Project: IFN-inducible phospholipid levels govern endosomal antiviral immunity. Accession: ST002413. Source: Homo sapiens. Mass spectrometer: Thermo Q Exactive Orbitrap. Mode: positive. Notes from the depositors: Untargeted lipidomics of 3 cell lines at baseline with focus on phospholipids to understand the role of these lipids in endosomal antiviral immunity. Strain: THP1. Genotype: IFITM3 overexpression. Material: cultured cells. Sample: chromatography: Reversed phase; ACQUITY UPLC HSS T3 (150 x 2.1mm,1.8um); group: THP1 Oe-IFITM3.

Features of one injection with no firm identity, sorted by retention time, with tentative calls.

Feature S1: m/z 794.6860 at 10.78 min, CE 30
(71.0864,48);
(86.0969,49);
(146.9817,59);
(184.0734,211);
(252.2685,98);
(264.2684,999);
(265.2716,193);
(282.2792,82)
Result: Ion formula C48H92NO7+; adduct and structure open.

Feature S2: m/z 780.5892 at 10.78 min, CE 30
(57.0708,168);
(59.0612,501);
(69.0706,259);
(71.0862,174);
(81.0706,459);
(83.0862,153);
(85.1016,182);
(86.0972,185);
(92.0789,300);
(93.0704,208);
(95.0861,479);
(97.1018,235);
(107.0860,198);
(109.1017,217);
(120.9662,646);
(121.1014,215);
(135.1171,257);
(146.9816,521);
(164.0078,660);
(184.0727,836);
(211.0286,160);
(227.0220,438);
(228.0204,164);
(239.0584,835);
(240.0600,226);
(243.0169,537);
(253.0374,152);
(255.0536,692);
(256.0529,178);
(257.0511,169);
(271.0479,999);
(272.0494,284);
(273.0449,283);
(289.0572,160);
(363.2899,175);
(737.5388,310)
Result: Best ion formula, uncertain: C43H84NNaO7P+. This ion alone may not settle the call.

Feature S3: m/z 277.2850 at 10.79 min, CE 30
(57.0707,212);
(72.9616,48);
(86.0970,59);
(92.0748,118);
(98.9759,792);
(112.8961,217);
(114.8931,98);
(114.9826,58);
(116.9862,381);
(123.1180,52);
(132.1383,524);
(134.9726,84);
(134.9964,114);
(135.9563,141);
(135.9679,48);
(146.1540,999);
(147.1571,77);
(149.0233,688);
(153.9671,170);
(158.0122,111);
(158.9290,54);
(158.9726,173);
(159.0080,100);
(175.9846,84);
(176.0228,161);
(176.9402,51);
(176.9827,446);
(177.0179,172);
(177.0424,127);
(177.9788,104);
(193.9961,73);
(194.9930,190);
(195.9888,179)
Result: By mass alone: 146.1540 C8H20NO+, 132.1383 C7H18NO+. No confident formula. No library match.

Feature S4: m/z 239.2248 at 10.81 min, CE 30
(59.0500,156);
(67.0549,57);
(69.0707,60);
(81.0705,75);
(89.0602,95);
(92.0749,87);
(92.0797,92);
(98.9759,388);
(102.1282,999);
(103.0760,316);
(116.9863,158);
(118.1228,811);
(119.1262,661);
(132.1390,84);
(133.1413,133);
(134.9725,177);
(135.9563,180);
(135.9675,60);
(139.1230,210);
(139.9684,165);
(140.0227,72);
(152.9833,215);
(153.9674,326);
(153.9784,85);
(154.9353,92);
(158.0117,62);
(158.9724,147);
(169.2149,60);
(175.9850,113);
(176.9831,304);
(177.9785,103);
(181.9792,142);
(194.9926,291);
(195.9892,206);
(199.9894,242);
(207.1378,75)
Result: By mass alone: 139.1230 C8H15N2+, 102.1282 C6H16N+. No confident formula. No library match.

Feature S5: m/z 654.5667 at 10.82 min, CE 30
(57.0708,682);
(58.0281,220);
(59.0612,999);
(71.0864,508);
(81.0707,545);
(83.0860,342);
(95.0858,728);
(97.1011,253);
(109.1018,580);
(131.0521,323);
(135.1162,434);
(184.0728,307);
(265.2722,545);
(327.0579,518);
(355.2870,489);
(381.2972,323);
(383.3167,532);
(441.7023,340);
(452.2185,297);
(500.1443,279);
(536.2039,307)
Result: By mass alone: 109.1018 C8H13+, 97.1011 C7H13+, 95.0858 C7H11+, 83.0860 C6H11+, 81.0707 C6H9+. No confident formula. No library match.

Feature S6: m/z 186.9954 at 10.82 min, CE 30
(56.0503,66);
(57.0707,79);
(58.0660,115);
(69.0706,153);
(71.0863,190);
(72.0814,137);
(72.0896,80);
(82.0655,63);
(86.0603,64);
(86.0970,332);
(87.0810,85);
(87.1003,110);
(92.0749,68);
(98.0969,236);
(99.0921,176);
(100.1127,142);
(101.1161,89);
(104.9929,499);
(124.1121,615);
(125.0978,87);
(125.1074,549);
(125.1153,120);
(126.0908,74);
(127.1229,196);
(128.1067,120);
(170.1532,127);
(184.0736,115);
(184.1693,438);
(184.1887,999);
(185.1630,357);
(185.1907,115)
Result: No confident formula. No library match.

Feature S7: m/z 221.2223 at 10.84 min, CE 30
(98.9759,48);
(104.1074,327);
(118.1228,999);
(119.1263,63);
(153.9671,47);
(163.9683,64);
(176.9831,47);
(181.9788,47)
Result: By mass alone: 118.1228 C6H16NO+, 104.1074 C5H14NO+. Often a marker: 104.1074 (choline); isomers are possible. No confident formula. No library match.

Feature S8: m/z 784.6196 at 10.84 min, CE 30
(69.0706,46) (C5H9+);
(81.0705,55) (C6H9+);
(86.0972,80) (C5H12N+);
(95.0861,49) (C7H11+);
(124.9999,45) (C2H6O4P+);
(184.0733,999) (C5H15NO4P+);
(337.2742,65) (C21H37O3+)
Result: Probably PE O-40:3, C45H86NO7P, as [M+H]+.

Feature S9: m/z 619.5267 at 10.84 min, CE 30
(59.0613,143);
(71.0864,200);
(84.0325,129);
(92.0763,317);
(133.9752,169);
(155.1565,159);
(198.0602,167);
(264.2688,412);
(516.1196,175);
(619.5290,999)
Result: Ion formula C37H72NaO5+; adduct and structure open. This ion alone may not settle the call. Much of the strong signal is not assigned to this ion.

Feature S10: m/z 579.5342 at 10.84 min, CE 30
(57.0708,999) (C4H9+);
(59.0614,168);
(67.0550,176) (C5H7+);
(69.0706,263) (C5H9+);
(71.0863,922) (C5H11+);
(81.0706,498) (C6H9+);
(83.0862,390) (C6H11+);
(84.8650,93);
(85.1019,567) (C6H13+);
(95.0860,745) (C7H11+);
(97.1017,395) (C7H13+);
(109.1013,455) (C8H13+);
(111.1172,163) (C8H15+);
(114.9657,84);
(123.1171,142) (C9H15+);
(136.9402,93);
(137.1326,132) (C10H17+);
(181.0593,82);
(192.1707,89);
(214.9919,94);
(239.2356,128);
(313.2729,179);
(326.2541,88);
(579.5316,411) (C37H71O4+ precursor)
Result: Likely formula C37H72O5 ([M+H-H2O]+, ion C37H71O4+). Likely class: Glycerolipids.

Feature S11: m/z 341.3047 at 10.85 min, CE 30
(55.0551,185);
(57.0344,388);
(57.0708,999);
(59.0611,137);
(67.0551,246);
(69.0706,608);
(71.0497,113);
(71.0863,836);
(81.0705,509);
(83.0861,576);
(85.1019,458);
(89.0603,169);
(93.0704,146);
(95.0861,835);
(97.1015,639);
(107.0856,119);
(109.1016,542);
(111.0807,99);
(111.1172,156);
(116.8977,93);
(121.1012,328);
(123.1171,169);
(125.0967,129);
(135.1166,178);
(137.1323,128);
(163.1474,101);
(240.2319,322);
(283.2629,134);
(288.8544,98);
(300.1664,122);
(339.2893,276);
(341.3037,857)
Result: By mass alone: 125.0967 C8H13O+, 123.1171 C9H15+, 121.1012 C9H13+, 111.1172 C8H15+, 111.0807 C7H11O+, 109.1016 C8H13+, 107.0856 C8H11+, 97.1015 C7H13+, 95.0861 C7H11+, 93.0704 C7H9+, 89.0603 C4H9O2+, 85.1019 C6H13+, 83.0861 C6H11+, 81.0705 C6H9+, 71.0863 C5H11+, 71.0497 C4H7O+, 69.0706 C5H9+, 59.0611 C2H7N2+. Often a marker: 89.0603 (polyethylene glycol unit); isomers are possible. No confident formula. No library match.

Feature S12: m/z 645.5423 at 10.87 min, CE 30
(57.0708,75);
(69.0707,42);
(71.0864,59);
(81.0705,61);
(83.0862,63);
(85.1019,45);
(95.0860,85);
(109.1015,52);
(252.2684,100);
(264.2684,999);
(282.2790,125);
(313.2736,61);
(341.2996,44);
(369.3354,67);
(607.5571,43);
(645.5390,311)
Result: Ion formula C39H74NaO5+; adduct and structure open. This ion alone may not settle the call. Much of the strong signal is not assigned to this ion.

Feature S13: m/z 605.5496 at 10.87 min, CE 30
(55.0552,77) (C4H7+);
(57.0708,257) (C4H9+);
(59.0612,41);
(67.0550,141) (C5H7+);
(69.0706,207) (C5H9+);
(71.0863,293) (C5H11+);
(81.0706,285) (C6H9+);
(83.0863,255) (C6H11+);
(85.1019,172) (C6H13+);
(92.0771,72);
(93.0704,64) (C7H9+);
(95.0861,351) (C7H11+);
(97.1017,181) (C7H13+);
(109.1016,205) (C8H13+);
(111.1173,62) (C8H15+);
(121.1013,109) (C9H13+);
(123.1168,46) (C9H15+);
(135.1169,85) (C10H15+);
(252.2689,111);
(264.2684,999);
(265.2731,158);
(282.2782,137);
(603.5286,44);
(605.5471,235) (C39H73O4+ precursor)
Result: Best ion formula, uncertain: C39H73O4+. This spectrum alone may not be enough to confirm it.

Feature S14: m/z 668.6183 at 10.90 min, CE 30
(55.0552,79) (C4H7+);
(57.0707,261) (C4H9+);
(59.0587,62);
(59.0613,407);
(67.0549,151) (C5H7+);
(69.0707,269) (C5H9+);
(71.0864,179) (C5H11+);
(81.0707,303) (C6H9+);
(83.0862,309) (C6H11+);
(85.1021,192) (C6H13+);
(92.0773,239);
(95.0860,375) (C7H11+);
(97.1016,290) (C7H13+);
(102.1285,101);
(107.0856,96) (C8H11+);
(109.1014,249) (C8H13+);
(121.1015,126) (C9H13+);
(123.1173,184) (C9H15+);
(165.1641,85) (C12H21+);
(238.2343,80);
(289.2122,81);
(311.2957,88) (C20H39O2+);
(339.2887,999);
(340.2929,181);
(341.3051,134) (C21H41O3+);
(365.3043,125);
(367.3214,349) (C23H43O3+);
(368.3224,95);
(369.3371,728) (C23H45O3+);
(370.3404,198);
(631.5609,126);
(632.5656,130);
(633.5773,282);
(634.5810,133)
Result: Ion formula C41H82NO5+; adduct and structure open. Likely class: Glycerolipids.

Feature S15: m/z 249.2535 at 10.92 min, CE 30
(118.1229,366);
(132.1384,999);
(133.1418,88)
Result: By mass alone: 132.1384 C7H18NO+, 118.1229 C6H16NO+. No confident formula. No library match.

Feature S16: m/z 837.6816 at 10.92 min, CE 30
(59.0613,56) (C2H7N2+);
(71.0738,51);
(83.0861,48) (C6H11+);
(86.0970,555) (C5H12N+);
(146.9817,570) (C2H5NaO4P+);
(184.0732,271);
(363.2908,40);
(392.3889,50);
(521.2572,47);
(654.6149,999);
(655.6202,521);
(656.6204,131);
(773.5295,94);
(778.6069,455);
(779.6135,274);
(780.6183,79);
(837.6729,41)
Result: Best ion formula, uncertain: C47H95N2NaO6P+. Likely class: Sphingolipids.
